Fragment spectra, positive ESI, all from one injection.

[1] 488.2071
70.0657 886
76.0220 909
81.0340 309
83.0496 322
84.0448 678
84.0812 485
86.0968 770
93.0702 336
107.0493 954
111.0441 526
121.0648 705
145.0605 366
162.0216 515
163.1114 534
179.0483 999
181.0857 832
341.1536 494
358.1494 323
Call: Low-mass fragments fit 145.0605 C5H9N2O3+, 93.0702 C7H9+, 86.0968 C5H12N+, 84.0812 C5H10N+, 84.0448 C4H6NO+, 83.0496 C5H7O+, 81.0340 C5H5O+, 70.0657 C4H8N+. Possible markers: 84.0812 (lysine or pipecolate immonium), 84.0448 (glutamate or glutamine fragment), 70.0657 (proline immonium). Elutes at 141 s.

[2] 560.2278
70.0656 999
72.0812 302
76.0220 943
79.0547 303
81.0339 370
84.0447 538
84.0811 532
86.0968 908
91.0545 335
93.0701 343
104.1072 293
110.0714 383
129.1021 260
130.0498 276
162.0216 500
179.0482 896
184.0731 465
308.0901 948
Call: Low-mass fragments fit 130.0498 C5H8NO3+, 110.0714 C5H8N3+, 104.1072 C5H14NO+, 93.0701 C7H9+, 91.0545 C7H7+, 86.0968 C5H12N+, 84.0811 C5H10N+, 84.0447 C4H6NO+, 81.0339 C5H5O+, 79.0547 C6H7+, 72.0812 C4H10N+, 70.0656 C4H8N+. Possible markers: 110.0714 (histidine immonium), 104.1072 (choline), 91.0545 (benzyl or tropylium). Elutes at 142 s.

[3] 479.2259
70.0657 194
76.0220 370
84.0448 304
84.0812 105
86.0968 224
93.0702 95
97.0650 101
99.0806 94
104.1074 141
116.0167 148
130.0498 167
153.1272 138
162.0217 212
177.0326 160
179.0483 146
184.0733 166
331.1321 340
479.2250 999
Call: Low-mass fragments fit 130.0498 C5H8NO3+, 104.1074 C5H14NO+, 99.0806 C6H11O+, 97.0650 C6H9O+, 93.0702 C7H9+, 86.0968 C5H12N+, 84.0812 C5H10N+, 84.0448 C4H6NO+, 70.0657 C4H8N+. Possible markers: 104.1074 (choline), 84.0812 (lysine or pipecolate immonium), 84.0448 (glutamate or glutamine fragment). Elutes at 142 s.

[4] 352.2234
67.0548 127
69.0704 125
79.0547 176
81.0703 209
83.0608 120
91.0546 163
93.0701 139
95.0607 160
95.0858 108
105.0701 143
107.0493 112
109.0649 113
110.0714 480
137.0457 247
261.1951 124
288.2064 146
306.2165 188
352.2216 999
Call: Low-mass fragments fit 110.0714 C5H8N3+, 107.0493 C7H7O+, 105.0701 C8H9+, 95.0858 C7H11+, 95.0607 C5H7N2+, 93.0701 C7H9+, 91.0546 C7H7+, 83.0608 C4H7N2+, 81.0703 C6H9+, 79.0547 C6H7+, 69.0704 C5H9+, 67.0548 C5H7+. Possible markers: 110.0714 (histidine immonium), 91.0546 (benzyl or tropylium). Elutes at 144 s.

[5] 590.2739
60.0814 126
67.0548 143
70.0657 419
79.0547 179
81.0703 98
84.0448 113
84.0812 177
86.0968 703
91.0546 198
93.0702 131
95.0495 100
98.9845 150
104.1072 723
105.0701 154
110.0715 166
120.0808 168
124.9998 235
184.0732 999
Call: Low-mass fragments fit 120.0808 C8H10N+, 105.0701 C8H9+, 104.1072 C5H14NO+, 95.0495 C6H7O+, 93.0702 C7H9+, 91.0546 C7H7+, 86.0968 C5H12N+, 84.0812 C5H10N+, 84.0448 C4H6NO+, 81.0703 C6H9+, 79.0547 C6H7+, 70.0657 C4H8N+, 67.0548 C5H7+, 60.0814 C3H10N+. Possible markers: 120.0808 (phenylalanine immonium), 104.1072 (choline), 91.0546 (benzyl or tropylium). Elutes at 144 s.

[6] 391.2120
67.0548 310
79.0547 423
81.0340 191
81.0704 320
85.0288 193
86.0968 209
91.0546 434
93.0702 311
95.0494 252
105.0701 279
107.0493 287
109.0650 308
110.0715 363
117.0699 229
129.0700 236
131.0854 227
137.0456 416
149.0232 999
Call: Low-mass fragments fit 131.0854 C10H11+, 129.0700 C10H9+, 117.0699 C9H9+, 109.0650 C7H9O+, 105.0701 C8H9+, 95.0494 C6H7O+, 93.0702 C7H9+, 91.0546 C7H7+, 86.0968 C5H12N+, 85.0288 C4H5O2+, 81.0704 C6H9+, 81.0340 C5H5O+, 79.0547 C6H7+, 67.0548 C5H7+. Possible markers: 91.0546 (benzyl or tropylium). Elutes at 144 s.

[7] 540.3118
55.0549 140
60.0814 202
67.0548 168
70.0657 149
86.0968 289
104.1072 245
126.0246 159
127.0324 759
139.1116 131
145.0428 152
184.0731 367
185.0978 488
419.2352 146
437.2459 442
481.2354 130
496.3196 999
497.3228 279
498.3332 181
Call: Low-mass fragments fit 104.1072 C5H14NO+, 86.0968 C5H12N+, 70.0657 C4H8N+, 67.0548 C5H7+, 60.0814 C3H10N+, 55.0549 C4H7+. Possible markers: 104.1072 (choline). Elutes at 147 s.

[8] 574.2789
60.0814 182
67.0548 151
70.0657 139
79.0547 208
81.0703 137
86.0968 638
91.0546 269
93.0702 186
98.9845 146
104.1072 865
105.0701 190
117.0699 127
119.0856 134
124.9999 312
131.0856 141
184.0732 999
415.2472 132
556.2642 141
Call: Candidate ion formulas, none certain: C27H45NO10P+, score 0.09. Low-mass fragments fit 131.0856 C10H11+, 119.0856 C9H11+, 117.0699 C9H9+, 105.0701 C8H9+, 104.1072 C5H14NO+, 93.0702 C7H9+, 91.0546 C7H7+, 86.0968 C5H12N+, 81.0703 C6H9+, 79.0547 C6H7+, 70.0657 C4H8N+, 67.0548 C5H7+, 60.0814 C3H10N+. Possible markers: 104.1072 (choline), 91.0546 (benzyl or tropylium). Elutes at 148 s.

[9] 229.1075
60.0814 337
67.0548 482 C5H7+
79.0547 423 C6H7+
81.0703 711 C6H9+
83.0495 349 C5H7O+
91.0546 681 C7H7+
93.0702 467 C7H9+
95.0858 347 C7H11+
105.0701 974 C8H9+
109.0649 693 C7H9O+
117.0699 310 C9H9+
127.0323 999
133.0647 482 C9H9O+
135.0803 316 C9H11O+
137.0596 748 C8H9O2+
151.0752 687 C9H11O2+
179.0703 341 C10H11O3+
186.1057 491
Call: Likely formula C11H16O5 ([M+H]+, ion C11H17O5+). Elutes at 149 s.

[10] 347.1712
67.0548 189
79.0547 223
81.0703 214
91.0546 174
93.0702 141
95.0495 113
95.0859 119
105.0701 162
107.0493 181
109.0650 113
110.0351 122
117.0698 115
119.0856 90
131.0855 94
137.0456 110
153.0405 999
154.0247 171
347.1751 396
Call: Candidate ion formulas, none certain: C17H23N4O4+, score 0.45. Low-mass fragments fit 131.0855 C10H11+, 119.0856 C9H11+, 117.0698 C9H9+, 110.0351 C4H4N3O+, 105.0701 C8H9+, 95.0859 C7H11+, 95.0495 C6H7O+, 93.0702 C7H9+, 91.0546 C7H7+, 81.0703 C6H9+, 79.0547 C6H7+, 67.0548 C5H7+. Possible markers: 91.0546 (benzyl or tropylium). Elutes at 153 s.

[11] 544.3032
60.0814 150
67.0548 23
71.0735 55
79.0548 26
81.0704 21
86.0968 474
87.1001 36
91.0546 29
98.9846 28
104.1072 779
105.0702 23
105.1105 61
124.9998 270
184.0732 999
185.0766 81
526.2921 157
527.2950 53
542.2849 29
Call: Candidate ion formulas, none certain: C32H43NNaO5+, score 0.21. Low-mass fragments fit 104.1072 C5H14NO+, 86.0968 C5H12N+, 60.0814 C3H10N+. Possible markers: 104.1072 (choline). Elutes at 157 s.

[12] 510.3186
60.0814 139 C3H10N+
67.0548 35
69.0705 21
71.0734 45
72.0813 22
81.0703 38
86.0968 479 C5H12N+
87.1000 25
95.0858 29
98.9844 39
104.1072 830 C5H14NO+
105.1105 39
124.9997 278 C2H6O4P+
184.0731 999 C5H15NO4P+
185.0766 49
492.3089 59 C24H47NO7P+
510.3185 232 C24H49NO8P+ precursor
Call: A weak lead: LPC 16:1;O, C24H48NO8P, [M+H]+. Elutes at 160 s.

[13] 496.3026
57.0705 219 C4H9+
62.0607 320 C2H8NO+
67.0548 380 C5H7+
69.0704 226 C5H9+
79.0547 205 C6H7+
81.0703 497 C6H9+
86.0968 504 C5H12N+
93.0702 213 C7H9+
95.0858 437 C7H11+
98.9844 265 H4O4P+
104.1072 572 C5H14NO+
109.1013 235 C8H13+
124.9998 259 C2H6O4P+
184.0731 999 C5H15NO4P+
337.2755 516 C21H37O3+
353.2677 493 C21H37O4+
354.2710 315
462.2649 234 C22H41NO7P+
Call: Tentative composition C23H47NO8P+. Elutes at 164 s.

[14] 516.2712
60.0815 137 C3H10N+
67.0548 116 C5H7+
71.0861 100 C5H11+
79.0547 117 C6H7+
81.0703 127 C6H9+
86.0968 539 C5H12N+
91.0546 146 C7H7+
93.0702 122 C7H9+
98.9845 85 H4O4P+
104.1072 616 C5H14NO+
105.0701 120 C8H9+
119.0857 100 C9H11+
124.9997 277 C2H6O4P+
126.0220 107
131.0853 82 C10H11+
184.0732 999 C5H15NO4P+
375.2519 193 C23H35O4+
462.2662 135
Call: Tentative composition C25H43NO8P+. Elutes at 164 s.

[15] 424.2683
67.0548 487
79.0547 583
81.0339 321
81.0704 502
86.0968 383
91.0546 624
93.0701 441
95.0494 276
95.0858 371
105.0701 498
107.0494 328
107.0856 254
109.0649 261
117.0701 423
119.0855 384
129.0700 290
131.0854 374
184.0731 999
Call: Candidate ion formulas, none certain: C23H38NO6+, score 0.85. If C23H38NO6+: fragments: 131.0854 C10H11+, 129.0700 C10H9+, 119.0855 C9H11+, 117.0701 C9H9+, 109.0649 C7H9O+, 107.0856 C8H11+, 107.0494 C7H7O+, 105.0701 C8H9+, 95.0858 C7H11+, 95.0494 C6H7O+, 93.0701 C7H9+, 91.0546 C7H7+, 81.0704 C6H9+, 81.0339 C5H5O+, 79.0547 C6H7+, 67.0548 C5H7+. Elutes at 165 s.

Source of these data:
Species: Mus musculus
Mass spectrometer: Q Exactive Plus
Health: acute Chagas disease
Material: liver
Strain: C3H/HeJ
Time: 17 days after infection
Treatment: infected, benznidazole
Method: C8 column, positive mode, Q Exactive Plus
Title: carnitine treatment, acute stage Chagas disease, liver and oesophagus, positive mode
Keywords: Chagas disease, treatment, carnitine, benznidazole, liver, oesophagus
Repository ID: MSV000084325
